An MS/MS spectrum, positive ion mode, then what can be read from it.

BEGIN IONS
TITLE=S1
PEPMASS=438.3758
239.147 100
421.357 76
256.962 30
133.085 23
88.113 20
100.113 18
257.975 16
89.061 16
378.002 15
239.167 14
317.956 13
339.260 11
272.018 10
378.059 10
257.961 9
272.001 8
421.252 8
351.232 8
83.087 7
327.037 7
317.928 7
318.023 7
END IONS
Small ions: 100.113 C6H14N+, 89.061 C4H9O2+, 88.113 C5H14N+, 83.087 C6H11+. Often a marker: 89.061 (polyethylene glycol unit); isomers are possible. Formula: undetermined. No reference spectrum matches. RT = 9 s

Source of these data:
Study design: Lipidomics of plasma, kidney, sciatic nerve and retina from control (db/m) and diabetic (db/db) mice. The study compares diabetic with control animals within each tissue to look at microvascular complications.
Run type: standard
Material: lipid standards
Dataset: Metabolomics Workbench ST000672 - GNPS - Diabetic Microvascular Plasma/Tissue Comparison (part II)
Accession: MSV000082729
